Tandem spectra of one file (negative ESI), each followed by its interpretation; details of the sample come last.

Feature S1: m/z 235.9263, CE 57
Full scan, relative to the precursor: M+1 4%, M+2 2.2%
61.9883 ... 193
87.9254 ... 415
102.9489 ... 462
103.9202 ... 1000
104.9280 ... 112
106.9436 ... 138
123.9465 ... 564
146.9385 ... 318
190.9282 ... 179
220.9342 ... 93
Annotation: Likely inorganic or metal-containing ion. Observed at 279 s.

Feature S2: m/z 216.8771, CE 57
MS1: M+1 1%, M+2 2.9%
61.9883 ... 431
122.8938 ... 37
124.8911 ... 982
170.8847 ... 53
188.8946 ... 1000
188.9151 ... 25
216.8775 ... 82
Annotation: Likely inorganic or metal-containing ion. Observed at 279 s.

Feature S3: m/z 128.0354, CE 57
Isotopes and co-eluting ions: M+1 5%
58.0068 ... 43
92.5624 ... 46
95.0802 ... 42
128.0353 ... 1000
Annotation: Ion formula C5H6NO3-; adduct and structure open. This scan alone may not settle the call. Observed at 280 s.

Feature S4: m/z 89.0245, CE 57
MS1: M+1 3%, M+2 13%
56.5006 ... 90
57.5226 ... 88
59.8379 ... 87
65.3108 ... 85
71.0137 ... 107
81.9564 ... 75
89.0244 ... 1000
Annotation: Ion C3H5O3-, likely [M-H]- of C3H6O3; structure open. Observed at 281 s.

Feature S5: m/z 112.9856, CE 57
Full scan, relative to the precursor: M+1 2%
68.9958 ... 1000 CF3- loss of CO2
112.9856 ... 43 precursor
Annotation: Likely Trifluoroacetic acid, O=C(O)C(F)(F)F (C2HF3O2, [M-H]-). This scan alone may not settle the call. Observed at 283 s.
Structure candidates for C2HF3O2 [M-H]-, most likely first: Trifluoroacetic acid, O=C(O)C(F)(F)F, p=0.76; other, p=0.24

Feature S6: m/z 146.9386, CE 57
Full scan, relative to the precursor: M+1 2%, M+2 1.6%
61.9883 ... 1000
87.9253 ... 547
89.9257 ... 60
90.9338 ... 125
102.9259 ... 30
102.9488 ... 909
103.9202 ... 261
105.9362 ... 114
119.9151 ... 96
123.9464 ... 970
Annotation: Likely inorganic or metal-containing ion. Observed at 284 s.

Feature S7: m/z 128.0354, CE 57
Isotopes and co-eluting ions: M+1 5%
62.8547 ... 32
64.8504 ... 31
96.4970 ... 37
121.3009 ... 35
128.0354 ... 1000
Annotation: Ion formula C5H6NO3-; adduct and structure open. This scan alone may not settle the call. Observed at 285 s.

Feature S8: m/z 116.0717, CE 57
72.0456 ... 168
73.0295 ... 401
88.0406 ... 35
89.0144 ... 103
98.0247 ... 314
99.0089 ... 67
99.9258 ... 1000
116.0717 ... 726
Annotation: Ion C5H10NO2-, likely [M-H]- of C5H11NO2; structure open. Some main peaks are unassigned, so the spectrum may be mixed. The spectrum may be mixed. Observed at 287 s.

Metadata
Organism listed for the study: Eggerthella lenta
Instrument: Thermo Q Exactive HF hybrid Orbitrap
This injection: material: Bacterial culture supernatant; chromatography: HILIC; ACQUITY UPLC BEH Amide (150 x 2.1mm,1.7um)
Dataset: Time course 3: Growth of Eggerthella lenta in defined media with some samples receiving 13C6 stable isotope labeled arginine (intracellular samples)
